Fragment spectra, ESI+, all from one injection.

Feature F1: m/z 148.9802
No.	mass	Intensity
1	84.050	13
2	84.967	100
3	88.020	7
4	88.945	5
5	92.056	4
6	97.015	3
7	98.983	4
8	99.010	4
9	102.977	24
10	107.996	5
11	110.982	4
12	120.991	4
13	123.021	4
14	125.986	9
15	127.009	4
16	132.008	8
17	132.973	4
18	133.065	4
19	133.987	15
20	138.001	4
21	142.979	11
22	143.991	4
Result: Reads as inorganic or metal-containing ion. This scan alone may not settle the call. Confidence 0.78. Retention time: 125 s.

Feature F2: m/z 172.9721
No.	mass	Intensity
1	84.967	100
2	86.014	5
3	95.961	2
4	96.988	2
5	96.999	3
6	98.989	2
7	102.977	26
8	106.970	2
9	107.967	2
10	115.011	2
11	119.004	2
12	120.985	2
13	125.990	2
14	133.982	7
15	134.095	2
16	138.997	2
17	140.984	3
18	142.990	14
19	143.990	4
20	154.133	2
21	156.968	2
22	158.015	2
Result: Reads as inorganic or metal-containing ion. Confidence 0.80. Retention time: 125 s.

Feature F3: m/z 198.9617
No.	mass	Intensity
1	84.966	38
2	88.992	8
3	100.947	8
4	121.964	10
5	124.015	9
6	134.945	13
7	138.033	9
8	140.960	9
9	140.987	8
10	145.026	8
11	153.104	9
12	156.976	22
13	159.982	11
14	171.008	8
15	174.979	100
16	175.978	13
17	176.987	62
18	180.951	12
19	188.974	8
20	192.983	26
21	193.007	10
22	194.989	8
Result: Losses from the precursor: H2O to 180.951. No confident formula. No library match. Retention time: 124 s.

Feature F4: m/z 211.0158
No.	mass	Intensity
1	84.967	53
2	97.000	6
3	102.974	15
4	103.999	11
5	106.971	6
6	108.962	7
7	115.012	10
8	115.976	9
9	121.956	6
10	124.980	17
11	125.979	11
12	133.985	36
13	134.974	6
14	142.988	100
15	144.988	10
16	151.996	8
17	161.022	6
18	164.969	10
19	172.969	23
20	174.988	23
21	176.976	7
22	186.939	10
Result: Reads as inorganic or metal-containing ion. Confidence 0.80. Retention time: 124 s.

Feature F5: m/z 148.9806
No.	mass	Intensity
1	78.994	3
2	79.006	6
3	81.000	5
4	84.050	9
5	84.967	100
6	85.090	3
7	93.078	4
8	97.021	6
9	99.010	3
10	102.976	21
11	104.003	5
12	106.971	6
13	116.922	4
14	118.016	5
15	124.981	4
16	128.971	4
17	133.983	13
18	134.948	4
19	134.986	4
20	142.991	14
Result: Reads as inorganic or metal-containing ion. This scan alone may not settle the call. Confidence 0.74. Retention time: 125 s.

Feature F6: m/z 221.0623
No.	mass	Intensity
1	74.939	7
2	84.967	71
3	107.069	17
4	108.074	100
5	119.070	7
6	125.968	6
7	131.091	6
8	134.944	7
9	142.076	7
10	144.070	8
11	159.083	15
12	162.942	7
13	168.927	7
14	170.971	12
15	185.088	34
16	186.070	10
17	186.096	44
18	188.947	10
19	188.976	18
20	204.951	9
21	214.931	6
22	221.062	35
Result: Losses from the precursor: HCl to 185.088. No confident formula. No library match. Retention time: 123 s.

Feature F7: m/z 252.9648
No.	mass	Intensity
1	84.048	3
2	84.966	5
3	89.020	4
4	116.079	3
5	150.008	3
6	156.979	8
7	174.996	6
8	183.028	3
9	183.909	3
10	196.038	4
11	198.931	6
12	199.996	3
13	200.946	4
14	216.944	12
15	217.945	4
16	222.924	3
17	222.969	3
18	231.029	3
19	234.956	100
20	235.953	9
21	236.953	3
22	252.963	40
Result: Losses from the precursor: H2O to 234.956, 2 H2O to 216.944. Formula candidates: C6H5O9S+ 0.10. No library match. Retention time: 124 s.

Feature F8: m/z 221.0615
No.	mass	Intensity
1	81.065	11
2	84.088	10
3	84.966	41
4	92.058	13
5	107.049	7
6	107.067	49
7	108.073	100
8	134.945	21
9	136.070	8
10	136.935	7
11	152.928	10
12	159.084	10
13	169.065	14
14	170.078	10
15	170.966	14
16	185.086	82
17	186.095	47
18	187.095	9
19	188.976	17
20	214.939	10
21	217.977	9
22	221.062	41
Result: Ion formula probably C9H15Cl2N2+. This scan alone may not settle the call. Some main peaks are unassigned, so the spectrum may be mixed. Retention time: 126 s.

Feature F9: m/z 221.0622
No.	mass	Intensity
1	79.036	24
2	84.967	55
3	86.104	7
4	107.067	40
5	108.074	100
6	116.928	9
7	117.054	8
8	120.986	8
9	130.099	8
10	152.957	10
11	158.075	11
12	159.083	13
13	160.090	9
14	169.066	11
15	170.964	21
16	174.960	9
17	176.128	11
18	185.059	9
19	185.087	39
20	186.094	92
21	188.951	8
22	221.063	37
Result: Ion formula probably C9H15Cl2N2+. This scan alone may not settle the call. Some main peaks are unassigned, so the spectrum may be mixed. Retention time: 125 s.

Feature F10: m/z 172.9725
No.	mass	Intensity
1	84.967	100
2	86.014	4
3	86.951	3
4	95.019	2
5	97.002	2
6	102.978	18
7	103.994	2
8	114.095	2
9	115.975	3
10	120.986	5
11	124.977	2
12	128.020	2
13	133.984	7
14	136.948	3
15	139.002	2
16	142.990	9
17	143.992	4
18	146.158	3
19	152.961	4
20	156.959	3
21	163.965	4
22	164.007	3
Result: Reads as inorganic or metal-containing ion. Confidence 0.80. Retention time: 126 s.

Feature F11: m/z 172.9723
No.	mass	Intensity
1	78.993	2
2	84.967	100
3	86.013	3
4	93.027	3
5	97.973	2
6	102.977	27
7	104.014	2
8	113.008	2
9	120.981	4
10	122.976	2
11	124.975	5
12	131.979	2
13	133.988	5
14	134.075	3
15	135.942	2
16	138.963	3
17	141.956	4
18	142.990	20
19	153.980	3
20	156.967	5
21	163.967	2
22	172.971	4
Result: Reads as inorganic or metal-containing ion. Confidence 0.80. Retention time: 124 s.

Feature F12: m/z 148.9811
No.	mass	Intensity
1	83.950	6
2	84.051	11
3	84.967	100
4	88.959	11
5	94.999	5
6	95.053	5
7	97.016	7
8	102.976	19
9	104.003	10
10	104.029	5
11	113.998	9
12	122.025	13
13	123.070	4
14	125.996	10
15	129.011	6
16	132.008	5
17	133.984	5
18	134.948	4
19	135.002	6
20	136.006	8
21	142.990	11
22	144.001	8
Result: Reads as inorganic or metal-containing ion. This scan alone may not settle the call. Confidence 0.77. Retention time: 121 s.

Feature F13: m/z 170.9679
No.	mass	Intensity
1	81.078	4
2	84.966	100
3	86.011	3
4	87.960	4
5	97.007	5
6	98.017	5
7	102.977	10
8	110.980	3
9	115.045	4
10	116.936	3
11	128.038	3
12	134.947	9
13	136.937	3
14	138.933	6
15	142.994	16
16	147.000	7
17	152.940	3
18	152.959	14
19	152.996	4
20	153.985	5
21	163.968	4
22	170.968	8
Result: Reads as inorganic or metal-containing ion. Confidence 0.80. Retention time: 121 s.

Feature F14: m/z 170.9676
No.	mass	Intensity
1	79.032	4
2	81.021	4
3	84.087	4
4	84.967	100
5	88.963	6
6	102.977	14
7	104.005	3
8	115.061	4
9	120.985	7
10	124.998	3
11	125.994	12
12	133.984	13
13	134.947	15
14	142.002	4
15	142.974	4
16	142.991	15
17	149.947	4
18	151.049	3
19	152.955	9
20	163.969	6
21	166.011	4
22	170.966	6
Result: Reads as inorganic or metal-containing ion. Confidence 0.80. Retention time: 122 s.

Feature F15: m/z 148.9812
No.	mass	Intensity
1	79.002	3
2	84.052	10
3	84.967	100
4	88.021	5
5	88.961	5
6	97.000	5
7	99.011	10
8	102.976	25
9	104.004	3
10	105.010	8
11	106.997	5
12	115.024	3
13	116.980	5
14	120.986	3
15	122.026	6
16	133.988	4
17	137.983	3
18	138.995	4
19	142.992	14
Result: Reads as inorganic or metal-containing ion. This scan alone may not settle the call. Confidence 0.77. Retention time: 123 s.

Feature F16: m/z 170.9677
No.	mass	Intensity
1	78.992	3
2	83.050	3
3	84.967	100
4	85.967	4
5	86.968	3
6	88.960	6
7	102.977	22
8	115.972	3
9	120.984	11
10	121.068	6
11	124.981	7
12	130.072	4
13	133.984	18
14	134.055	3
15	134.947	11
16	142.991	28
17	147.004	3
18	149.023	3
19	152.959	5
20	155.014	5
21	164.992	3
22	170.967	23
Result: Reads as inorganic or metal-containing ion. Confidence 0.80. Retention time: 123 s.

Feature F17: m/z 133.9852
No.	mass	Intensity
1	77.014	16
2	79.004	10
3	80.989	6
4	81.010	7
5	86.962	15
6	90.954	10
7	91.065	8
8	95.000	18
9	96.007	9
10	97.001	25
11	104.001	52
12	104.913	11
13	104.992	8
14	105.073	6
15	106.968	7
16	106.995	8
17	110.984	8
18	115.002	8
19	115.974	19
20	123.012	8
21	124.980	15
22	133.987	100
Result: Losses from the precursor: H2O to 115.974. No confident formula. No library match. Retention time: 122 s.

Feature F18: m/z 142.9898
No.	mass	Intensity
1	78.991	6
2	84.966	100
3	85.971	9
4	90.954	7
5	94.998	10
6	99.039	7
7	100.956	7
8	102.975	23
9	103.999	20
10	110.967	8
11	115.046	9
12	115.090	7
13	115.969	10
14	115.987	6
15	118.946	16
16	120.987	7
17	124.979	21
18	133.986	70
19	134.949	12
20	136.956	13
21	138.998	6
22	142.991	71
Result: Reads as inorganic or metal-containing ion. Confidence 0.80. Retention time: 127 s.

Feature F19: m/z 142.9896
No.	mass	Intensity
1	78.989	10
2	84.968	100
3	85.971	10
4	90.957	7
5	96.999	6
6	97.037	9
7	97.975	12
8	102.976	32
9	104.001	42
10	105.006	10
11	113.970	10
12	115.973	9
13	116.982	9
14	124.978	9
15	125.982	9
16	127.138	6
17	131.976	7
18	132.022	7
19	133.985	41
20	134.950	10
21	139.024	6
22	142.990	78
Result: Reads as inorganic or metal-containing ion. Confidence 0.80. Retention time: 126 s.

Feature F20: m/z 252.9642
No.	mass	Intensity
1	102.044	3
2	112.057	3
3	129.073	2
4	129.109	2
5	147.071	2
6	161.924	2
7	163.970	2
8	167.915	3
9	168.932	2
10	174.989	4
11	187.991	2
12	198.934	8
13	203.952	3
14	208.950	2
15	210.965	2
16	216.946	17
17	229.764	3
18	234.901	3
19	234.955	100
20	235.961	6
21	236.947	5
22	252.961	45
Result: Reads as inorganic or metal-containing ion. Confidence 0.80. Retention time: 122 s.

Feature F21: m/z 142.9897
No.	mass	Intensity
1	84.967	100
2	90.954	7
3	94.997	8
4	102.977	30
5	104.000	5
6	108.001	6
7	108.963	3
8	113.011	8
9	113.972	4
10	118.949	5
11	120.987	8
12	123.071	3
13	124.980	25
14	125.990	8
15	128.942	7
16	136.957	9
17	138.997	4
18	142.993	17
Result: Reads as inorganic or metal-containing ion. Confidence 0.80. Retention time: 122 s.

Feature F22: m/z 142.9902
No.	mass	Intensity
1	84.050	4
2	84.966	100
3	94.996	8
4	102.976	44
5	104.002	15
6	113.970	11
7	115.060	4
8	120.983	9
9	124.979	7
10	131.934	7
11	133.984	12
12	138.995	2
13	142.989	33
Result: Reads as inorganic or metal-containing ion. Confidence 0.80. Retention time: 120 s.

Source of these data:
Organism: Mus musculus
MS platform: impact
Preparation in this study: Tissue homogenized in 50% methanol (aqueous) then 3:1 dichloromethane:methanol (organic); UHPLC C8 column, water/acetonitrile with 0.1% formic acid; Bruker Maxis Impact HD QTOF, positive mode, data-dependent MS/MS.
Sample metadata: time: 8 weeks post-infection; material: ear tissue, lesion site or matched center; extract: aqueous (50% methanol); treatment: Leishmania major infection
Data set: Leishmania major ear infection Apr 2017
Keywords: cutaneous leishmaniasis, ear
